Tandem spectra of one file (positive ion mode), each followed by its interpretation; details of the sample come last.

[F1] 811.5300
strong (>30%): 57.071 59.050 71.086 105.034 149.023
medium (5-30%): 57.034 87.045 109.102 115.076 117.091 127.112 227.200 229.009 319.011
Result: Fragments with one fitting formula: 127.112 C8H15O+, 117.091 C6H13O2+, 115.076 C6H11O2+, 109.102 C8H13+, 87.045 C4H7O2+, 71.086 C5H11+, 59.050 C3H7O+. Formula: undetermined. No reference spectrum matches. Retention 38.3 min.

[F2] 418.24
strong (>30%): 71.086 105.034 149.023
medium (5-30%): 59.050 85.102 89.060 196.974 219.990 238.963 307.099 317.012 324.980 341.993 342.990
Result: Fragments with one fitting formula: 89.060 C4H9O2+, 85.102 C6H13+, 71.086 C5H11+, 59.050 C3H7O+. Formula: undetermined. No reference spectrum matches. Retention 38.3 min.

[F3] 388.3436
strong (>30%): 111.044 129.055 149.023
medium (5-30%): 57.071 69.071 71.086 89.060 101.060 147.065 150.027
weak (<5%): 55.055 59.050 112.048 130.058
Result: Fragments with one fitting formula: 129.055 C6H9O3+, 111.044 C6H7O2+, 101.060 C5H9O2+, 89.060 C4H9O2+, 71.086 C5H11+, 69.071 C5H9+, 57.071 C4H9+. Formula: undetermined. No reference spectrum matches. Retention 38.3 min.

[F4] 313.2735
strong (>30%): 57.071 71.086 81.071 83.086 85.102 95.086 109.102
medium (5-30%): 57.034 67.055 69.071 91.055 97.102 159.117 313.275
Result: Fragments with one fitting formula: 109.102 C8H13+, 97.102 C7H13+, 95.086 C7H11+, 91.055 C7H7+, 85.102 C6H13+, 83.086 C6H11+, 81.071 C6H9+, 71.086 C5H11+, 69.071 C5H9+, 67.055 C5H7+. Often a marker: 91.055 (benzyl or tropylium); isomers are possible. Formula: undetermined. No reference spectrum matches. Retention 38.4 min.

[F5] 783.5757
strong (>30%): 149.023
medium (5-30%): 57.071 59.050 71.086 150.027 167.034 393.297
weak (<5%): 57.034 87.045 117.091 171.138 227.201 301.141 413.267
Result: Fragments with one fitting formula: 71.086 C5H11+, 59.050 C3H7O+. Formula: undetermined. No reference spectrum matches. Retention 38.4 min.

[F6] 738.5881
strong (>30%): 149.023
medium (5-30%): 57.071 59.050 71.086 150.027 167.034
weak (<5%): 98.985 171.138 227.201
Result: Fragments with one fitting formula: 71.086 C5H11+, 59.050 C3H7O+. Formula: undetermined. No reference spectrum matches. Retention 38.4 min.

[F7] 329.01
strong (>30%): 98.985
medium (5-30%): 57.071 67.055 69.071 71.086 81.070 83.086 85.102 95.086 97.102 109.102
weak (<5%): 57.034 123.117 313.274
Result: Fragments with one fitting formula: 109.102 C8H13+, 97.102 C7H13+, 95.086 C7H11+, 85.102 C6H13+, 83.086 C6H11+, 81.070 C6H9+, 71.086 C5H11+, 69.071 C5H9+, 67.055 C5H7+. Formula: undetermined. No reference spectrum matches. Retention 38.4 min.

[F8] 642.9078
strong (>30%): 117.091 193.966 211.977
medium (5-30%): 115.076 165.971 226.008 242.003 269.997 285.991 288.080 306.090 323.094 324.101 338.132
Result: Fragments with one fitting formula: 117.091 C6H13O2+, 115.076 C6H11O2+. Formula: undetermined. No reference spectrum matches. Retention 38.4 min.

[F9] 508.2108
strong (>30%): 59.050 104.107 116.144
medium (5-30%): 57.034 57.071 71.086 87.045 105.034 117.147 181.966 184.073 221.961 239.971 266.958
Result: Fragments with one fitting formula: 116.144 C7H18N+, 104.107 C5H14NO+, 87.045 C4H7O2+, 71.086 C5H11+, 59.050 C3H7O+. Often a marker: 104.107 (choline); isomers are possible. Formula: undetermined. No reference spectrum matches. Retention 38.5 min.

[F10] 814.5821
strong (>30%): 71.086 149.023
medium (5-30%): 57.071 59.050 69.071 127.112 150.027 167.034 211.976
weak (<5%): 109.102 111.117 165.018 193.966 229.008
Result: Fragments with one fitting formula: 127.112 C8H15O+, 71.086 C5H11+, 69.071 C5H9+, 59.050 C3H7O+. Formula: undetermined. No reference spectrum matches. Retention 38.5 min.

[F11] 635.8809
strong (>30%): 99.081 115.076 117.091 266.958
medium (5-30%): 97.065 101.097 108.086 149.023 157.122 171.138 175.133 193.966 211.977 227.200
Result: Fragments with one fitting formula: 117.091 C6H13O2+, 115.076 C6H11O2+, 101.097 C6H13O+, 99.081 C6H11O+, 97.065 C6H9O+. Formula: undetermined. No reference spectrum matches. Retention 38.6 min.

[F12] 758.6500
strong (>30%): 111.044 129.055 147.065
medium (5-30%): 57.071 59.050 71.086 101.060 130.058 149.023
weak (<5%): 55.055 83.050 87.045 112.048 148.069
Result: Fragments with one fitting formula: 111.044 C6H7O2+, 101.060 C5H9O2+, 71.086 C5H11+, 59.050 C3H7O+, 57.071 C4H9+. Formula: undetermined. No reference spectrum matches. Retention 38.6 min.

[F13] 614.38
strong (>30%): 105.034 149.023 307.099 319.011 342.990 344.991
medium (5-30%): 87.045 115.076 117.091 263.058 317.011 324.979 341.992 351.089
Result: Fragments with one fitting formula: 117.091 C6H13O2+, 115.076 C6H11O2+, 87.045 C4H7O2+. Formula: undetermined. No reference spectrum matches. Retention 38.6 min.

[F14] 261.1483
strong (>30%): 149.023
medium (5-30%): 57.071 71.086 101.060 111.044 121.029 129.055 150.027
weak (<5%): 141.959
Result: Fragments with one fitting formula: 129.055 C6H9O3+, 111.044 C6H7O2+, 101.060 C5H9O2+, 71.086 C5H11+. Formula: undetermined. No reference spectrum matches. Retention 38.6 min.

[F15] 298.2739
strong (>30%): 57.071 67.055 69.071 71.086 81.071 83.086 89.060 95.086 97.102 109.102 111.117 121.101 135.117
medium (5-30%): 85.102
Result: Fragments with one fitting formula: 111.117 C8H15+, 109.102 C8H13+, 97.102 C7H13+, 95.086 C7H11+, 89.060 C4H9O2+, 85.102 C6H13+, 83.086 C6H11+, 81.071 C6H9+, 71.086 C5H11+, 69.071 C5H9+, 67.055 C5H7+. Often a marker: 89.060 (polyethylene glycol unit); isomers are possible. Formula: undetermined. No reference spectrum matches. Retention 38.6 min.

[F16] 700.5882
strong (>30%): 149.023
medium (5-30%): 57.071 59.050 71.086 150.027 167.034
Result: Fragments with one fitting formula: 71.086 C5H11+, 59.050 C3H7O+. Formula: undetermined. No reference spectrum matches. Retention 38.7 min.

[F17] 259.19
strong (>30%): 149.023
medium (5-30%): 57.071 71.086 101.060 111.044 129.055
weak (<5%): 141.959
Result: Fragments with one fitting formula: 101.060 C5H9O2+, 71.086 C5H11+, 57.071 C4H9+. Formula: undetermined. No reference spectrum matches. Retention 38.7 min.

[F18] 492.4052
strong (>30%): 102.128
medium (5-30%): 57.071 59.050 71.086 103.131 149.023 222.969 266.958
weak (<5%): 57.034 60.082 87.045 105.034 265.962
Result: Fragments with one fitting formula: 102.128 C6H16N+, 71.086 C5H11+, 59.050 C3H7O+. Formula: undetermined. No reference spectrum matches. Retention 38.7 min.

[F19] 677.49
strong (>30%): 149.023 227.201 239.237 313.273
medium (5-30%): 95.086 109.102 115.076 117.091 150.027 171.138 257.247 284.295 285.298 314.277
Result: Fragments with one fitting formula: 117.091 C6H13O2+, 115.076 C6H11O2+, 109.102 C8H13+, 95.086 C7H11+. Formula: undetermined. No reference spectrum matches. Retention 38.7 min.

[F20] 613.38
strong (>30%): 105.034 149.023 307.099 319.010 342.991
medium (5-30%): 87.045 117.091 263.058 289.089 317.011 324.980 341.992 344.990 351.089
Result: Fragments with one fitting formula: 117.091 C6H13O2+, 87.045 C4H7O2+. Formula: undetermined. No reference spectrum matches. Retention 38.7 min.

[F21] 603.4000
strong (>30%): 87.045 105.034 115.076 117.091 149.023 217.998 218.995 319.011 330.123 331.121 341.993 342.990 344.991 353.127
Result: Fragments with one fitting formula: 117.091 C6H13O2+, 115.076 C6H11O2+, 87.045 C4H7O2+. Formula: undetermined. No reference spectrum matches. Retention 38.8 min.

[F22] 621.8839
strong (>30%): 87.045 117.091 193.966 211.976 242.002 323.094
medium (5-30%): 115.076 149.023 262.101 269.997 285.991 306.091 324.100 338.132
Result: Fragments with one fitting formula: 117.091 C6H13O2+, 115.076 C6H11O2+, 87.045 C4H7O2+. Formula: undetermined. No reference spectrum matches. Retention 38.8 min.

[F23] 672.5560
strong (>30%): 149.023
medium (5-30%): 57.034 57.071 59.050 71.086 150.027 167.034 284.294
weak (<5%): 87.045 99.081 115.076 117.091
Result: Fragments with one fitting formula: 71.086 C5H11+, 59.050 C3H7O+. Formula: undetermined. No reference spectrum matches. Retention 38.8 min.

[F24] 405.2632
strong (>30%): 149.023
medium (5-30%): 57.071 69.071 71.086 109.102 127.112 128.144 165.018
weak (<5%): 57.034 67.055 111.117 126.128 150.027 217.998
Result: Fragments with one fitting formula: 128.144 C8H18N+, 127.112 C8H15O+, 109.102 C8H13+, 71.086 C5H11+, 69.071 C5H9+. Formula: undetermined. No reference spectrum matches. Retention 38.9 min.

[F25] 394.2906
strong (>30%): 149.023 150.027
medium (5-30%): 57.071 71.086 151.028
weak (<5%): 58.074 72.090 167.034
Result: Fragments with one fitting formula: 71.086 C5H11+, 57.071 C4H9+. Formula: undetermined. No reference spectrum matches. Retention 38.9 min.

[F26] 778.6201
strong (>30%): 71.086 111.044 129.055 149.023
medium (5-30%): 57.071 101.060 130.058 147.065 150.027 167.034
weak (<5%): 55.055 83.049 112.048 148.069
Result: Fragments with one fitting formula: 129.055 C6H9O3+, 111.044 C6H7O2+, 101.060 C5H9O2+, 71.086 C5H11+. Formula: undetermined. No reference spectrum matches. Retention 38.9 min.

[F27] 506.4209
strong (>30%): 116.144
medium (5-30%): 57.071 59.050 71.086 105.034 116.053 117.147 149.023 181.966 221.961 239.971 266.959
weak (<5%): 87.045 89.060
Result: Fragments with one fitting formula: 116.144 C7H18N+, 71.086 C5H11+, 59.050 C3H7O+, 57.071 C4H9+. Formula: undetermined. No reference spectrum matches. Retention 39.0 min.

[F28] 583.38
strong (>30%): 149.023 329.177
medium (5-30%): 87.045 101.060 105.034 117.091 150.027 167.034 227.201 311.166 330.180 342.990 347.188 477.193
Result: Fragments with one fitting formula: 117.091 C6H13O2+, 101.060 C5H9O2+, 87.045 C4H7O2+. Formula: undetermined. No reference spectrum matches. Retention 39.0 min.

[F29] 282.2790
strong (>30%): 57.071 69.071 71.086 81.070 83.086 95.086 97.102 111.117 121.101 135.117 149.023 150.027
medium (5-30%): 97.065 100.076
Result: Fragments with one fitting formula: 111.117 C8H15+, 100.076 C5H10NO+, 97.102 C7H13+, 97.065 C6H9O+, 95.086 C7H11+, 83.086 C6H11+, 81.070 C6H9+, 71.086 C5H11+, 69.071 C5H9+. Formula: undetermined. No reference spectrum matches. Retention 39.0 min.

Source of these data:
Organism: Theonella swinhoei
MS platform: Q Exactive
Study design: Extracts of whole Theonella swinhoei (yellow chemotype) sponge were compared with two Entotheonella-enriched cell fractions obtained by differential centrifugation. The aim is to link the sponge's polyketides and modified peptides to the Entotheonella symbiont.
Material: whole sponge
Strain: yellow chemotype
Dataset: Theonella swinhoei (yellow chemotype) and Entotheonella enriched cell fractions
